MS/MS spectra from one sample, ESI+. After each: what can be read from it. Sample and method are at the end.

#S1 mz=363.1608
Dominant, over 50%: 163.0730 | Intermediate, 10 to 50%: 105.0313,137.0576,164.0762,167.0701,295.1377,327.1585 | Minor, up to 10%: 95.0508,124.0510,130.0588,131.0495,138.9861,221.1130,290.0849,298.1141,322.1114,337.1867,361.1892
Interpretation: Ion formula probably C20H24FO5+. A better scan would help confirm this. Retention 175 s.
Fragment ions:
  163.0730: C10H11O2+
  137.0576: C8H9O2+
  105.0313: C7H5O+
  95.0508: C3H8FO2+

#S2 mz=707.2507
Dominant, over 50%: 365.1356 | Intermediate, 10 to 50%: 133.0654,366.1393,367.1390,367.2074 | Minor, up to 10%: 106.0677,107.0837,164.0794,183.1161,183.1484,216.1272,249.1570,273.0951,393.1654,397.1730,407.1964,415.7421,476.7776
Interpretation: Ion formula probably C32H44NaO16+. Retention 211 s.
Fragment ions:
  407.1964: C29H27O2+
  183.1161: C14H15+
  133.0654: C9H9O+

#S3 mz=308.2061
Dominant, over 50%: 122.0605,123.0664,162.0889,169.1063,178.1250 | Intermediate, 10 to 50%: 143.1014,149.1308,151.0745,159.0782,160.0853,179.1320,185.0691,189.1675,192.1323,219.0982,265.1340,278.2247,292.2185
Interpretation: Composition C14H30NO6+; not identified further. A better scan would help confirm this. Retention 216 s.

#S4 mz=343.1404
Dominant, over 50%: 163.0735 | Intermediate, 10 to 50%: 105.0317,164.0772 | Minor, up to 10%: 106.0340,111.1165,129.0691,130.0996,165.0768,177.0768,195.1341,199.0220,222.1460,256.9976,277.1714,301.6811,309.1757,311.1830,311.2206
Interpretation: Ion formula probably C16H23O8+. Another ion of the same compound would help confirm this. Retention 263 s.
Fragment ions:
  199.0220: C8H7O6+ (loss of C8H16O2)
  177.0768: C7H13O5+ (loss of C9H10O3)
  163.0735: C10H11O2+ (loss of C6H12O6)
  129.0691: C10H9+
  111.1165: C8H15+
  105.0317: C7H5O+

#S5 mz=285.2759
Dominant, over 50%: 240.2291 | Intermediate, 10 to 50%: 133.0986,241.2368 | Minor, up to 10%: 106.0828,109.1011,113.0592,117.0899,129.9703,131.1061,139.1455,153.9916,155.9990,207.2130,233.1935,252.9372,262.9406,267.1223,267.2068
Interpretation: Ion formula probably C18H37O2+. A better scan would help confirm this. Much of the strong signal is not assigned to this ion. Retention 274 s.

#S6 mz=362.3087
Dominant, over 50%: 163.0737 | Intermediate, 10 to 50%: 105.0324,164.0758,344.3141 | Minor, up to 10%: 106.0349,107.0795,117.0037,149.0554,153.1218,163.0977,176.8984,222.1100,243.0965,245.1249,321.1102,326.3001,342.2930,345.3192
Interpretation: Ion formula probably C23H40NO2+. Retention 314 s.
Fragment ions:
  163.0737: C10H11O2+ (loss of C13H29N)
  105.0324: C7H5O+

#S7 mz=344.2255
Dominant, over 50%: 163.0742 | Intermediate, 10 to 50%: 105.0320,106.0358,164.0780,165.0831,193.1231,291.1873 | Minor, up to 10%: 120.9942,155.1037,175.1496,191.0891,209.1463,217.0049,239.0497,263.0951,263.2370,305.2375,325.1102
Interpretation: Likely heptaethylene glycol, OCCOCCOCCOCCOCCOCCOCCO (C14H30O8, [M+NH4]+). A better scan would help confirm this. Retention 333 s.
Fragment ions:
  163.0742: C10H11O2+ (loss of C4H23NO6)
  105.0320: C7H5O+
Chance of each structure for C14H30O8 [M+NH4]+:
  heptaethylene glycol, OCCOCCOCCOCCOCCOCCOCCO, p=0.86
  something else, p=0.14

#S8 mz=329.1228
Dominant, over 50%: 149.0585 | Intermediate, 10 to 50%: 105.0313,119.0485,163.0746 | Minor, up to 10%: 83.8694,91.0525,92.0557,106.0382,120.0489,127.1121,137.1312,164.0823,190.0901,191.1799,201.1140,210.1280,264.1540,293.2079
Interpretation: Ion formula probably C16H17N4O4+. A better scan would help confirm this. Retention 343 s.
Fragment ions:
  210.1280: C15H16N+ (loss of CHN3O4)
  163.0746: C10H11O2+ (loss of C6H6N4O2)
  149.0585: C9H9O2+ (loss of C7H8N4O2)
  119.0485: C8H7O+
  106.0382: C5H4N3+
  91.0525: C7H7+

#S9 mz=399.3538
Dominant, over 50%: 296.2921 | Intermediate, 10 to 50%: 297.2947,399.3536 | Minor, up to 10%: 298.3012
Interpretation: Tentatively pendecamaine, CCCCCCCCCCCCCCCC(=O)NCCC[N+](C)(C)CC(=O)[O-] or a related isomer (C23H46N2O3, [M+H]+). A better scan would help confirm this. Retention 346 s.
Fragment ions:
  399.3536: C23H47N2O3+ precursor
  296.2921: C19H38NO+ (loss of C4H9NO2)
Chance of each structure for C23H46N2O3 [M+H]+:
  pendecamaine, CCCCCCCCCCCCCCCC(=O)NCCC[N+](C)(C)CC(=O)[O-], p=0.69
  something else, p=0.31

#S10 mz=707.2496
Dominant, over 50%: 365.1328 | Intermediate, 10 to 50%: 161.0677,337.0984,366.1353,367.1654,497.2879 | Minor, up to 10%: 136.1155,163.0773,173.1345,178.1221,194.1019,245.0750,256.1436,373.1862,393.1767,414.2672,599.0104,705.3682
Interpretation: Ion formula probably C32H44NaO16+. A better scan would help confirm this. Retention 350 s.
Fragment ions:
  393.1767: C17H29O10+
  245.0750: C12H14NaO4+

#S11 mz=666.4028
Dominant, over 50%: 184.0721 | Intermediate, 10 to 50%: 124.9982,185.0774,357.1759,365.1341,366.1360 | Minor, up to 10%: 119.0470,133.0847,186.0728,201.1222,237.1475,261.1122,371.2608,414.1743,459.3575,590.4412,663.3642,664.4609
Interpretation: Tentatively the lipid PC 24:2;O3 (C32H60NO11P, [M+H]+). A better scan would help confirm this. Retention 386 s.
Fragment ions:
  459.3575: C26H52O4P+
  261.1122: C15H17O4+
  237.1475: C14H21O3+
  184.0721: C5H15NO4P+
  133.0847: C6H13O3+
  124.9982: C2H6O4P+
  119.0470: C8H7O+

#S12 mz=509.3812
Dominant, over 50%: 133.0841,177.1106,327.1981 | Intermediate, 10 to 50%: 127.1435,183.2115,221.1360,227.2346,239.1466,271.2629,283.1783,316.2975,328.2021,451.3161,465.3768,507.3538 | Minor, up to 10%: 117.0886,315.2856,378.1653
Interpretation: Ion formula probably C30H53O6+. A better scan would help confirm this. Retention 406 s.
Fragment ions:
  315.2856: C19H39O3+ (loss of C11H14O3)
  271.2629: C17H35O2+
  239.1466: C10H23O6+
  227.2346: C15H31O+
  183.2115: C13H27+
  117.0886: C6H13O2+

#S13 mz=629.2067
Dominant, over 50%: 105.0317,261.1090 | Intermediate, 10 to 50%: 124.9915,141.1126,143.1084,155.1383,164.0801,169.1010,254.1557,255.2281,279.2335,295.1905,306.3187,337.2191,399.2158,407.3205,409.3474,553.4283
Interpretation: Ion formula probably C26H38NaO16+. Another ion of the same compound would help confirm this. Retention 416 s.
Fragment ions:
  337.2191: C16H33O7+
  295.1905: C17H27O4+
  279.2335: C18H31O2+
  255.2281: C16H31O2+
  169.1010: C13H13+

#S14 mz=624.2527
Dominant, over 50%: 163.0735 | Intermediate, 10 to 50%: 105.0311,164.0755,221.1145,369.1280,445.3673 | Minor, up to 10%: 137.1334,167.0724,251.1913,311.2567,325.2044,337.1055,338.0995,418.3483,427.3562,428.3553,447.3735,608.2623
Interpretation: Ion formula probably C26H42NO16+. A better scan would help confirm this. Retention 416 s.
Fragment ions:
  338.0995: C19H16NO5+
  337.1055: C20H17O5+
  311.2567: C19H35O3+
  221.1145: C13H17O3+
  163.0735: C10H11O2+
  137.1334: C10H17+
  105.0311: C7H5O+

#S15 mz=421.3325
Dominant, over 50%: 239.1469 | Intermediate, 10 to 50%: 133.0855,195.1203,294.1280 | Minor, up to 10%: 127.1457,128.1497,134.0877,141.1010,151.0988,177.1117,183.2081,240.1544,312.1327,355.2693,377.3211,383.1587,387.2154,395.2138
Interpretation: Ion formula probably C26H45O4+. A better scan would help confirm this. Much of the strong signal is not assigned to this ion. Retention 416 s.

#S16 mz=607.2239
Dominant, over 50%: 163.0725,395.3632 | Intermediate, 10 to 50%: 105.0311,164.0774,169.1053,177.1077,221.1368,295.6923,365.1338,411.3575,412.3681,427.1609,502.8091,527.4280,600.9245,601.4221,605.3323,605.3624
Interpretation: Ion formula probably C26H39O16+. Another ion of the same compound would help confirm this. Much of the strong signal is not assigned to this ion. Retention 423 s.

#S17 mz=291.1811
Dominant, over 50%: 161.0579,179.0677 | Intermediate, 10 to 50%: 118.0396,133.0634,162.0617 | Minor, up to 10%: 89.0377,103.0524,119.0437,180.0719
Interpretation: Ion formula probably C15H23N4O2+. Retention 432 s.
Fragment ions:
  161.0579: C10H9O2+ (loss of C5H14N4)
  133.0634: C9H9O+ (loss of C6H14N4O)
  118.0396: C6H4N3+ (loss of C9H19NO2)
  103.0524: C8H7+ (loss of C7H16N4O2)
  89.0377: C7H5+
Chance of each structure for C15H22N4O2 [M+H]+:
  COc1ccc(C=CC(=O)NCCCCNC(=N)N)cc1 (in silico), p=0.16
  something else, p=0.84

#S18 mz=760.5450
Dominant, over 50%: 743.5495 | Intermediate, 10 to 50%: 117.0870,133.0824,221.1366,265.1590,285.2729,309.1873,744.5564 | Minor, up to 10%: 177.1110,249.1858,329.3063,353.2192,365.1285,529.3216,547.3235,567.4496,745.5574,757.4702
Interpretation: Ion formula probably C37H78NO14+. Retention 434 s.

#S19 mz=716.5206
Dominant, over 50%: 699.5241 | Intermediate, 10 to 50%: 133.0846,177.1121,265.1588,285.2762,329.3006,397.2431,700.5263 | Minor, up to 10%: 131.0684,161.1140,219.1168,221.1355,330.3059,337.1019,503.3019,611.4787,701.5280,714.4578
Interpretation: Ion formula probably C35H74NO13+. Retention 435 s.

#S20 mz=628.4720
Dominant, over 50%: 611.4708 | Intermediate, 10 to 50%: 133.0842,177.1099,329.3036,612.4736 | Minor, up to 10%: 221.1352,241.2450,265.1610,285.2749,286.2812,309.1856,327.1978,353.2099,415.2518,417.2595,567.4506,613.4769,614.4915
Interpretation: Ion formula probably C34H66N3O5S+. Retention 437 s.
Fragment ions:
  567.4506: C33H63N2O3S+ (loss of CH3NO2)
  415.2518: C22H39O5S+
  329.3036: C20H41O3+
  327.1978: C18H31O3S+
  286.2812: C16H36N3O+
  285.2749: C18H37O2+
  265.1610: C16H25OS+
Chance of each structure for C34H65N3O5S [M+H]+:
  Squalamine, CC(C)C(CCC(C)C1CCC2C3C(O)CC4CC(NCCCNCCCCN)CCC4(C)C3CCC12C)OS(=O)(=O)O, p=0.35
  something else, p=0.65

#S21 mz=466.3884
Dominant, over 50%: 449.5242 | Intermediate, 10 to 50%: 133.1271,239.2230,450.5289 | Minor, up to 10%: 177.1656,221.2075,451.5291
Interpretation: Ion formula probably C28H52NO4+. Another ion of the same compound would help confirm this. Much of the strong signal is not assigned to this ion. Retention 463 s.

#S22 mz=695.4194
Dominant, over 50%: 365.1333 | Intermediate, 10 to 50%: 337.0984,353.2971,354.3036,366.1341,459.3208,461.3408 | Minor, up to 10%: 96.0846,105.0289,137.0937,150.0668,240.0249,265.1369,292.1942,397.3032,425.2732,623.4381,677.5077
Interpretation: Ion formula probably C36H64KO10+. Another ion of the same compound would help confirm this. Retention 487 s.
Fragment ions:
  459.3208: C27H48KO3+
  425.2732: C20H41O9+
  397.3032: C22H46KO3+
  265.1369: C17H22K+
  137.0937: C9H13O+

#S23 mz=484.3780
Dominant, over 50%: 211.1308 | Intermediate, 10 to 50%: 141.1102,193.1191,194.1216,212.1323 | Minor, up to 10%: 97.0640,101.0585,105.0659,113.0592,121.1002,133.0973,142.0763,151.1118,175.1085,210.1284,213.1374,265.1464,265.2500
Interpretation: Ion formula probably C31H50NO3+. Retention 507 s.
Fragment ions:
  265.2500: C18H33O+
  211.1308: C12H19O3+
  210.1284: C15H16N+
  193.1191: C12H17O2+
  151.1118: C10H15O+
  121.1002: C9H13+
  113.0592: C6H9O2+
  101.0585: C5H9O2+
  97.0640: C6H9O+

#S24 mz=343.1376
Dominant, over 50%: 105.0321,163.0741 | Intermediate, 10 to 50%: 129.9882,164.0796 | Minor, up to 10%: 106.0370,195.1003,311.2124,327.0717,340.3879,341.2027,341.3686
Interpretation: Ion formula probably C16H23O8+. A better scan would help confirm this. Retention 554 s.
Fragment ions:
  195.1003: C11H15O3+ (loss of C5H8O5)
  163.0741: C10H11O2+ (loss of C6H12O6)
  105.0321: C7H5O+

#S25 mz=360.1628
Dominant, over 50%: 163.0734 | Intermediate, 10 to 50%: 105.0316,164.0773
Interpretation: Ion formula probably C16H26NO8+. A better scan would help confirm this. Retention 566 s.
Fragment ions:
  163.0734: C10H11O2+ (loss of C6H15NO6)
  105.0316: C7H5O+

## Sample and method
Sample origin: Homo sapiens
Mass spectrometer: maXis
Preparation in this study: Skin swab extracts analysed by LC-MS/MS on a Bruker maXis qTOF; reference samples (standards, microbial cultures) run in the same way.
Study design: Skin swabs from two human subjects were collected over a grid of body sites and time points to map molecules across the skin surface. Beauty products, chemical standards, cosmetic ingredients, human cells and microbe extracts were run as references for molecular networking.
Material: skin swab
Title: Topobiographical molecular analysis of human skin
